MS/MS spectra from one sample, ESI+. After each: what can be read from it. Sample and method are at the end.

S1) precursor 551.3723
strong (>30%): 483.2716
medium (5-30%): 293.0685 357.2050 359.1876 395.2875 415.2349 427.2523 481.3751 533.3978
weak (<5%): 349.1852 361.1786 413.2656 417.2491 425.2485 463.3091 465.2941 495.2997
Best ion formula, uncertain: C35H51O5+. A better scan would help confirm this. Some main peaks are unassigned, so the spectrum may be mixed. tR 9.6 min.

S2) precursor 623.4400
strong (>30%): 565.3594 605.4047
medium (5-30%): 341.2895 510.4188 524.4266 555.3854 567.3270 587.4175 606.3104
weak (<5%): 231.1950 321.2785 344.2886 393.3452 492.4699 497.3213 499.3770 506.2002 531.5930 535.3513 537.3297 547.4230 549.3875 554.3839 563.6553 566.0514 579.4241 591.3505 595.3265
Best ion formula, uncertain: C38H59N2O5+. A better scan would help confirm this. tR 9.5 min.

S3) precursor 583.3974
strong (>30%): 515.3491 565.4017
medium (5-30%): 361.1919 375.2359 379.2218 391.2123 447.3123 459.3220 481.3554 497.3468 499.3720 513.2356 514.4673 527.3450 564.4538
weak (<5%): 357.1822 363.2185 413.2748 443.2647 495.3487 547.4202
C36H55O6+; most likely C36H54O6 as [M+H]+. No structure assigned. A better scan would help confirm this. (p = 0.85). tR 9.7 min.
Annotated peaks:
  515.3491 C35H47O3+ (loss of CH8O3)
  391.2123 C22H31O6+ (loss of C14H24)

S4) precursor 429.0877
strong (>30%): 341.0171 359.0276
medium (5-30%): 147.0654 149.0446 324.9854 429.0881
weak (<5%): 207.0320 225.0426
Reads as siloxane background ion. (p = 0.95). tR 9.7 min.

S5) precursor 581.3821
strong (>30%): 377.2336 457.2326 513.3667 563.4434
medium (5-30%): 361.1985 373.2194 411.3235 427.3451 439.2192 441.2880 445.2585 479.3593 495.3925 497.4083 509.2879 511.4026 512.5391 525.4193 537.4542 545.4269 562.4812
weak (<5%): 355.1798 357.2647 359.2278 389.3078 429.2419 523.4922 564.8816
Best ion formula, uncertain: C36H53O6+. A better scan would help confirm this. Some main peaks are unassigned, so the spectrum may be mixed. tR 9.6 min.

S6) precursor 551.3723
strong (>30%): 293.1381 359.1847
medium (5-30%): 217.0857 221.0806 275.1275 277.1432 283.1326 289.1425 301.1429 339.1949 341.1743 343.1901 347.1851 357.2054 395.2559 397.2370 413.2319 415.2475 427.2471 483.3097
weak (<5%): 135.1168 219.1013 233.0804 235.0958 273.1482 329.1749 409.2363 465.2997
Best ion formula, uncertain: C35H51O5+. Likely class: Prenol lipids. (p = 0.76). tR 9.6 min.
Annotated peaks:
  483.3097 C30H43O5+ (loss of C5H8)
  427.2471 C26H35O5+ (loss of C9H16)
  415.2475 C25H35O5+ (loss of C10H16)
  413.2319 C25H33O5+ (loss of C10H18)
  409.2363 C26H33O4+ (loss of C9H18O)
  397.2370 C25H33O4+ (loss of C10H18O)
  395.2559 C26H35O3+ (loss of C9H16O2)
  359.1847 C21H27O5+ (loss of C14H24)
  357.2054 C22H29O4+ (loss of C13H22O)
  347.1851 C20H27O5+
  343.1901 C21H27O4+
  341.1743 C21H25O4+
  339.1949 C22H27O3+
  301.1429 C18H21O4+
  293.1381 C16H21O5+
  289.1425 C17H21O4+
  283.1326 C18H19O3+
  277.1432 C16H21O4+
  275.1275 C16H19O4+
  233.0804 C13H13O4+
  221.0806 C12H13O4+
  219.1013 C13H15O3+
  217.0857 C13H13O3+
  135.1168 C10H15+

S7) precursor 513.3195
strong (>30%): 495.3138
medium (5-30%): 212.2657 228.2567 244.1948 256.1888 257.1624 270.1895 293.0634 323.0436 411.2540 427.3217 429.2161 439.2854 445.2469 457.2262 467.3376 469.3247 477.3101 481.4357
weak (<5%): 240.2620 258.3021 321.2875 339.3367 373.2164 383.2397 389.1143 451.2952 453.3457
The ion is C31H45O6+. A better scan would help confirm this. tR 9.5 min.

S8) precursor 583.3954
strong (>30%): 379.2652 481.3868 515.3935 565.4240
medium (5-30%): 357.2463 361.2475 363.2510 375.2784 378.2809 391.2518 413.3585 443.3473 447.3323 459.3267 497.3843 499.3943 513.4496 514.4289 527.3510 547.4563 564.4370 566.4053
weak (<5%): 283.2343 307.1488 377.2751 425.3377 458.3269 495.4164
Best ion formula, uncertain: C36H55O6+. A better scan would help confirm this. Some main peaks are unassigned, so the spectrum may be mixed. tR 9.6 min.

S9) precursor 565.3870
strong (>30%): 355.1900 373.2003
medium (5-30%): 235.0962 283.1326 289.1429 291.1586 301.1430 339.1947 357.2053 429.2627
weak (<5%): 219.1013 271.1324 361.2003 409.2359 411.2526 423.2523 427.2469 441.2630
Best ion formula, uncertain: C36H53O5+. Likely class: Prenol lipids. (p = 0.88). tR 9.5 min.
Annotated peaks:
  441.2630 C27H37O5+ (loss of C9H16)
  429.2627 C26H37O5+ (loss of C10H16)
  427.2469 C26H35O5+ (loss of C10H18)
  411.2526 C26H35O4+ (loss of C10H18O)
  373.2003 C22H29O5+ (loss of C14H24)
  357.2053 C22H29O4+
  355.1900 C22H27O4+
  339.1947 C22H27O3+
  301.1430 C18H21O4+
  291.1586 C17H23O4+
  289.1429 C17H21O4+
  283.1326 C18H19O3+
  235.0962 C13H15O4+
  219.1013 C13H15O3+

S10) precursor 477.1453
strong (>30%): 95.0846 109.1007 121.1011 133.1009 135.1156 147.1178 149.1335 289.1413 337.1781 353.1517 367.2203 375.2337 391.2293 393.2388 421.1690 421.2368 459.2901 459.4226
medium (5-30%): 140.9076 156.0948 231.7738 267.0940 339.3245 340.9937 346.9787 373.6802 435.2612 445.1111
Small ions: 133.1009 C10H13+, 121.1011 C9H13+, 109.1007 C8H13+, 95.0846 C7H11+. tR 9.6 min.

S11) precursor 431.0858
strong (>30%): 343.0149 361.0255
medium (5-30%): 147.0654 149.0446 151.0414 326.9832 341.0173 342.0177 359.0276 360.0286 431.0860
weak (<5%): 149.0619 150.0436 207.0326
Reads as metal adduct ion. (p = 0.54). tR 9.7 min.

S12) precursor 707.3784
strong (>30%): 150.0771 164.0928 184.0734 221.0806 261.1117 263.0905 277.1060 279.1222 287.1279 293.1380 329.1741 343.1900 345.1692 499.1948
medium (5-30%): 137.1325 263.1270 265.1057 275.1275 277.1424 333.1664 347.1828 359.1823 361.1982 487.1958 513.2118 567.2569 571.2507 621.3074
Small ions: 150.0771 C6H8N5+, 137.1325 C10H17+. tR 9.7 min.

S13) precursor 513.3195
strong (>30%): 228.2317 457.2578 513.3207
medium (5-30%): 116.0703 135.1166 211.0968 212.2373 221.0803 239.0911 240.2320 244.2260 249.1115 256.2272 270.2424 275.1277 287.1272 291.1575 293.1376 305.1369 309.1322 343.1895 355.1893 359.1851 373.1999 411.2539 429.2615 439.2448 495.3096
The ion is C31H45O6+. A better scan would help confirm this. tR 9.5 min.

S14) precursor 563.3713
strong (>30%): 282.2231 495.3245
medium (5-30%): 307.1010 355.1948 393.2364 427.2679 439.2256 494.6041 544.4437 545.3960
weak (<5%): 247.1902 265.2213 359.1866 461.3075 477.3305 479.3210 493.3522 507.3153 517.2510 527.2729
Best ion formula, uncertain: C36H51O5+. This ion alone may not settle the call. Some main peaks are unassigned, so the spectrum may be mixed. tR 9.7 min.

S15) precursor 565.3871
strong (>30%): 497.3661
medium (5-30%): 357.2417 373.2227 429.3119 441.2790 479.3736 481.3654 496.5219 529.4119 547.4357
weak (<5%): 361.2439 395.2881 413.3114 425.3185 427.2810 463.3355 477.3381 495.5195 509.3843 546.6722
Best ion formula, uncertain: C36H53O5+. A better scan would help confirm this. tR 9.7 min.

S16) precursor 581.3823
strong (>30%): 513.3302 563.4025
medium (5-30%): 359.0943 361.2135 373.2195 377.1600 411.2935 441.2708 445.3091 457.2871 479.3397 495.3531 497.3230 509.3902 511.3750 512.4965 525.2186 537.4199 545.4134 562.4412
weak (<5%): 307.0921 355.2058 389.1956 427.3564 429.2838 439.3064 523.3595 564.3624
Best ion formula, uncertain: C36H53O6+. A better scan would help confirm this. Some main peaks are unassigned, so the spectrum may be mixed. tR 9.7 min.

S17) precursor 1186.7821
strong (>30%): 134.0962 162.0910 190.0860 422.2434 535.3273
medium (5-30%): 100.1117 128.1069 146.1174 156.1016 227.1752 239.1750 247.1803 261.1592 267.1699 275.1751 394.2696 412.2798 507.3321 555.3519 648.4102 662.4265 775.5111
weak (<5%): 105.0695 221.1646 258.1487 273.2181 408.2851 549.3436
Small ions: 156.1016 C8H14NO2+, 146.1174 C7H16NO2+, 134.0962 C9H12N+, 128.1069 C7H14NO+, 100.1117 C6H14N+. tR 9.5 min.

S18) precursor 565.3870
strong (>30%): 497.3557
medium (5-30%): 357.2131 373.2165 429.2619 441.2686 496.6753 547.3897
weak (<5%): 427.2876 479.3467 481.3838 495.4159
Best ion formula, uncertain: C36H53O5+. A better scan would help confirm this. Some main peaks are unassigned, so the spectrum may be mixed. tR 9.5 min.

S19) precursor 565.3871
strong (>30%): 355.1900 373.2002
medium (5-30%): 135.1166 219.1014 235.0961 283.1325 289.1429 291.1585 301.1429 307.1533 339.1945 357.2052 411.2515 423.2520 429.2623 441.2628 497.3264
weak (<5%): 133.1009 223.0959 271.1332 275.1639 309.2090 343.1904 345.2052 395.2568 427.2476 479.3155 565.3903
Best ion formula, uncertain: C36H53O5+. (p = 0.88). tR 9.7 min.
Annotated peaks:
  565.3903 precursor
  497.3264 C31H45O5+ (loss of C5H8)
  479.3155 C31H43O4+ (loss of C5H10O)
  441.2628 C27H37O5+ (loss of C9H16)
  429.2623 C26H37O5+ (loss of C10H16)
  423.2520 C27H35O4+ (loss of C9H18O)
  411.2515 C26H35O4+ (loss of C10H18O)
  373.2002 C22H29O5+ (loss of C14H24)
  357.2052 C22H29O4+
  355.1900 C22H27O4+
  339.1945 C22H27O3+
  307.1533 C17H23O5+
  301.1429 C18H21O4+
  291.1585 C17H23O4+
  289.1429 C17H21O4+
  283.1325 C18H19O3+
  235.0961 C13H15O4+
  219.1014 C13H15O3+
  135.1166 C10H15+
  133.1009 C10H13+

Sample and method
Source given for the study: soil microbial community
Instrument: LTQ Orbitrap Velos Pro
Study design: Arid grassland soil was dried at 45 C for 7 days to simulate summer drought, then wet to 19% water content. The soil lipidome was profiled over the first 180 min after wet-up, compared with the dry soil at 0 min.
Material: arid grassland soil
Time: 30 min after wet-up
Method: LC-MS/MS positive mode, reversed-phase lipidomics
Treatment: rewetting with water to 19% gravimetric water
Project: Influence of drought and wet-up on the soil lipidome (PNNL Soils SFA)
Tags: soil lipidomics, drought, wet-up
